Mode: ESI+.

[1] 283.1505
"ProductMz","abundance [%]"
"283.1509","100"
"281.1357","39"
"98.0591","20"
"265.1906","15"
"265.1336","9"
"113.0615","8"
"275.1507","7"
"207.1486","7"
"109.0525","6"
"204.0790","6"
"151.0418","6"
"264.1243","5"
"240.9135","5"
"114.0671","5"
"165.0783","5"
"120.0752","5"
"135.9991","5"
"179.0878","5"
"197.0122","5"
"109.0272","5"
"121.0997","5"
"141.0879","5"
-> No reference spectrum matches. No formula scored well. RT 2.3 min.

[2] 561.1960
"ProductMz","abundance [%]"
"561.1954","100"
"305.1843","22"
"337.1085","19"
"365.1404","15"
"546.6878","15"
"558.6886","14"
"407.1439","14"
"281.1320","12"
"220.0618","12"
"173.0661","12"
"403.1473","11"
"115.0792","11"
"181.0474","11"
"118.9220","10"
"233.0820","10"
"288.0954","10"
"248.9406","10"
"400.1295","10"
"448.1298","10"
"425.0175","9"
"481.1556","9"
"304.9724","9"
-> Tentative composition C26H34NaO12+. A better scan would help confirm this. RT 2.3 min.

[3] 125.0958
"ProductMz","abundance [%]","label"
"125.0959","100","precursor"
"107.0845","48","C8H11+ (loss of H2O)"
"84.9571","7",""
"79.0537","5","C6H7+ (loss of C2H6O)"
"119.0631","4",""
"108.0886","4",""
"122.0149","4",""
"83.0503","4",""
"91.0540","3","C7H7+ (loss of CH6O)"
"83.0848","2","C6H11+ (loss of C2H2O)"
-> Likely formula C8H12O ([M+H]+, ion C8H13O+). Class: Organooxygen compounds. Estimated probability 0.87. RT 2.3 min.
Ranked candidates for C8H12O [M+H]+: 3,6-dimethylcyclohex-3-en-1-one, CC1=CCC(C)C(=O)C1 (0.12) | 6-Methyl-3,5-heptadien-2-one, CC(=O)C=CC=C(C)C (0.12) | 4,6-dimethylcyclohex-3-en-1-one, CC1=CCC(=O)C(C)C1 (0.05) | 3,5,5-trimethyl-2-cyclopenten-1-one, CC1=CC(=O)C(C)(C)C1 (0.03) | none of these (0.68)

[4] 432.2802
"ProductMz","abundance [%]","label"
"415.2538","100","C18H39O10+ (loss of NH3)"
"432.2794","41","precursor"
"133.0859","30","C6H13O3+ (piece *CCOCCOCCO)"
"89.0590","27","C4H9O2+ (piece *CCOCCO)"
"416.2550","18",""
"177.1118","18","C8H17O4+ (piece *CCOCCOCCOCCO)"
"221.1393","6","C10H21O5+ (piece *CCOCCOCCOCCOCCO)"
"371.2239","4",""
"417.2645","3",""
"265.1690","2",""
"134.0861","2",""
"327.2042","2",""
-> Likely Nonaethylene glycol, OCCOCCOCCOCCOCCOCCOCCOCCOCCO (C18H38O10, [M+NH4]+). Class: Organooxygen compounds. Estimated probability 0.87. RT 2.4 min.
Ranked candidates for C18H38O10 [M+NH4]+: Nonaethylene glycol, OCCOCCOCCOCCOCCOCCOCCOCCOCCO (0.87) | none of these (0.13)

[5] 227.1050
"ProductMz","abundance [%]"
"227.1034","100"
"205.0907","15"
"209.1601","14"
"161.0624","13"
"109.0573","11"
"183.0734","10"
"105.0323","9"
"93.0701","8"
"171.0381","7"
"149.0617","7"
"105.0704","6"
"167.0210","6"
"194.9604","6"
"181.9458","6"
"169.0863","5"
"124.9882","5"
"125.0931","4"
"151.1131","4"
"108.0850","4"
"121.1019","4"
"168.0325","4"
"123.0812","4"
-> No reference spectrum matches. No formula scored well. Losses from the precursor: C3H9N to 168.0325. Low-mass fragments fit 121.1019 C9H13+, 105.0704 C8H9+, 93.0701 C7H9+. RT 2.4 min.

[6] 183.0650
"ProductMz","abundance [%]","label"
"183.0652","100","precursor"
"123.0439","74","C7H7O2+ (loss of C2H4O2)"
"155.0699","72","C8H11O3+ (loss of CO)"
"140.0460","46","C7H8O3+•"
"141.9560","20",""
"95.0503","17",""
"159.9702","16",""
"177.9803","13",""
"159.0685","10",""
"142.0648","9",""
"105.0524","7",""
"160.0724","7",""
"119.0375","7",""
"125.0981","7",""
"97.9692","6",""
"111.0710","6",""
"141.0240","6",""
"151.0491","6",""
"137.0861","5",""
"142.1806","5",""
"124.0481","5",""
"115.9746","5",""
-> Tentatively Syringaldehyde, COc1cc(C=O)cc(OC)c1O or a related isomer (C9H10O4, [M+H]+). A better scan would help confirm this. Estimated probability 0.61. RT 2.4 min.
Ranked candidates for C9H10O4 [M+H]+: Syringaldehyde, COc1cc(C=O)cc(OC)c1O (0.32) | 2,5-dihydroxy-4-methoxy-3-methylbenzaldehyde, COc1c(O)cc(C=O)c(O)c1C (0.06) | COC1=C(OC)C2OC2(C=O)C=C1 (0.05) | none of these (0.57)

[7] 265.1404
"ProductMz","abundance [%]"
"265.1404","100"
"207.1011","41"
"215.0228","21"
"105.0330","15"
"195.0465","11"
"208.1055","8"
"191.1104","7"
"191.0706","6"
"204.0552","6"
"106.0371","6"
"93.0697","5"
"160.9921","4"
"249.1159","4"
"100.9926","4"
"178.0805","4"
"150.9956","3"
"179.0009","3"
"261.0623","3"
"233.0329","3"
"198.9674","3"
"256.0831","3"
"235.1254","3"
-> Tentative composition C13H22NaO4+. A better scan would help confirm this. RT 2.5 min.

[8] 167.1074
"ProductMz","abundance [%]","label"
"167.1063","100","precursor"
"149.0961","45","C10H13O+ (loss of H2O)"
"107.0862","17","C8H11+ (loss of C2H4O2)"
"84.9594","16",""
"149.0642","11",""
"109.0648","9","C7H9O+ (loss of C3H6O)"
"81.0664","7",""
"125.0964","7","C8H13O+ (loss of C2H2O)"
"109.0430","6",""
"95.0513","6",""
"125.9857","6",""
"85.0547","6",""
"123.1158","6","C9H15+ (loss of CO2)"
"124.9690","6",""
"133.1012","6",""
"143.9951","6",""
"131.0846","6","C10H11+ (loss of 2 H2O)"
"91.0569","5",""
"146.0555","5",""
"139.0753","5","C8H11O2+ (loss of C2H4)"
"140.0703","4",""
"127.0776","4",""
-> Tentative composition C10H15O2+. Estimated probability 0.86. RT 2.5 min.
Ranked candidates for C10H14O2 [M+H]+: Camphorquinone, CC12CCC(C(=O)C1=O)C2(C)C (0.25) | Idramantone, O=C1C2CC3CC1CC(O)(C3)C2 (0.13) | 3-methoxy-2-prop-2-enylcyclohex-2-en-1-one, C=CCC1=C(OC)CCCC1=O (0.04) | none of these (0.58)

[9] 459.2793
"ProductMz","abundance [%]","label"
"133.0858","100","C6H13O3+ (piece *CCOCCOCCO)"
"89.0599","90","C4H9O2+ (piece *CCOCCO)"
"459.2793","80",""
"177.1126","69","C8H17O4+ (piece *CCOCCOCCOCCO)"
"371.2270","19","C16H35O9+ (piece *OCCOCCOCCOCCOCCOCCOCCOCCO)"
"221.1368","16","C10H21O5+ (piece *CCOCCOCCOCCOCCO)"
"283.1757","11","C12H27O7+ (piece *OCCOCCOCCOCCOCCOCCO)"
"309.1846","11",""
"457.2762","10",""
"90.0629","10",""
"135.0881","9",""
"371.0660","8",""
"219.1255","6",""
"195.1180","6",""
"231.0946","6",""
"209.0739","5",""
"288.1569","5",""
"145.0494","5","C6H9O4+"
"377.0790","5",""
"439.2627","5",""
"442.0331","5",""
"288.0867","5",""
-> Likely decaethylene glycol, OCCOCCOCCOCCOCCOCCOCCOCCOCCOCCO (C20H42O11, [M+H]+). Class: Organooxygen compounds. Estimated probability 0.79. RT 2.6 min.
Ranked candidates for C20H42O11 [M+H]+: decaethylene glycol, OCCOCCOCCOCCOCCOCCOCCOCCOCCOCCO (0.79) | none of these (0.21)

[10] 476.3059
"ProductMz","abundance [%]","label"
"459.2793","100","C20H43O11+ (loss of NH3)"
"476.3025","44","precursor"
"133.0842","44",""
"89.0592","30","C4H9O2+ (piece *CCOCCO)"
"221.1387","13","C10H21O5+ (piece *CCOCCOCCOCCOCCO)"
"265.1597","9",""
"460.2738","8","C19H42NO11+ (loss of CH4)"
"134.0870","8",""
"177.1086","8",""
"327.2011","7","C14H31O8+ (piece *OCCOCCOCCOCCOCCOCCOCCO)"
"89.0419","7",""
"434.1078","6",""
"234.0849","6",""
"267.1562","6",""
"178.1164","6",""
"353.1954","6",""
"377.0042","6",""
"441.2767","6",""
"159.0303","5",""
"239.1510","5",""
"181.0468","5",""
"399.0698","5",""
-> Likely decaethylene glycol, OCCOCCOCCOCCOCCOCCOCCOCCOCCOCCO (C20H42O11, [M+NH4]+). Estimated probability 0.83. RT 2.6 min.
Ranked candidates for C20H42O11 [M+NH4]+: decaethylene glycol, OCCOCCOCCOCCOCCOCCOCCOCCOCCOCCO (0.83) | none of these (0.17)

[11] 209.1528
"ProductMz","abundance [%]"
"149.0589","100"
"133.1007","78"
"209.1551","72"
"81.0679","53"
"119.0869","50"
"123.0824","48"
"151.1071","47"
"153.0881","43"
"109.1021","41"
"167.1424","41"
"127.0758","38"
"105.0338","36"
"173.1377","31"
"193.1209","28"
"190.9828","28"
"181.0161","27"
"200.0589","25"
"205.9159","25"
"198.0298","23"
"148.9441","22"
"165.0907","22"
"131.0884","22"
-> Tentative composition C13H21O2+. RT 2.6 min.

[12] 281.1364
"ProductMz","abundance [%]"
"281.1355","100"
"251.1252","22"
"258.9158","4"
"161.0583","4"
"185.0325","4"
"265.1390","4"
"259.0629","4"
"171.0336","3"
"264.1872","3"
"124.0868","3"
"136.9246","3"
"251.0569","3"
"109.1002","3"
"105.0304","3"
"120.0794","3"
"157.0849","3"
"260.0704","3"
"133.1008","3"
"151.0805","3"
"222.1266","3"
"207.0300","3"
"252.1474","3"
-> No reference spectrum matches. No formula scored well. Losses from the precursor: CH2O to 251.1252. Low-mass fragments fit 133.1008 C10H13+, 109.1002 C8H13+. RT 2.6 min.

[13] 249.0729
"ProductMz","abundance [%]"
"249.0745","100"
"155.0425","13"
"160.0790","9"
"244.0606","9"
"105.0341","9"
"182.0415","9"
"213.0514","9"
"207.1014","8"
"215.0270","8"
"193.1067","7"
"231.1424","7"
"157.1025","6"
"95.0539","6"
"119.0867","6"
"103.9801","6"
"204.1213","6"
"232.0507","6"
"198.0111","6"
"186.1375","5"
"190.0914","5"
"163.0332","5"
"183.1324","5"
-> Tentative composition C11H14NaO5+. A better scan would help confirm this. RT 2.6 min.

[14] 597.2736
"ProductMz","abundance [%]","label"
"289.1643","100","C14H25O6+"
"253.1440","91","C14H21O4+"
"235.1324","61","C14H19O3+"
"337.1056","38",""
"283.1512","28",""
"271.1498","23",""
"217.1225","22","C14H17O2+"
"121.0641","21","C8H9O+"
"193.1190","19",""
"211.1371","19",""
"281.1329","16","C22H17+"
"143.0722","12",""
"165.1245","10",""
"272.1551","9",""
"119.0862","9","C9H11+"
"133.0976","8",""
"157.0843","8",""
"189.1261","8","C13H17O+"
"229.1451","8",""
"194.1339","7",""
"141.0557","6",""
"365.1240","6",""
-> Likely formula C26H44O15 ([M+H]+, ion C26H45O15+). Estimated probability 0.90. RT 2.7 min.

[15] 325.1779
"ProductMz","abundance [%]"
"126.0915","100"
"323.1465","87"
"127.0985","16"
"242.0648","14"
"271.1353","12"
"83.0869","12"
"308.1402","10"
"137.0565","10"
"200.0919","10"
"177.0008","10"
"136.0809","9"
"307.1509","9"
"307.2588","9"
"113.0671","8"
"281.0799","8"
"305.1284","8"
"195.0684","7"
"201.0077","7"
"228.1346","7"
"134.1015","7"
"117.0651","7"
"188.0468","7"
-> Tentative composition C16H25N2O5+. A better scan would help confirm this. RT 2.7 min.

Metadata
Sample origin: Homo sapiens
Mass spectrometer: maXis
Material: feces
Data set: Danone fermentation study
Keywords: fecal, fermentation, fermented foods
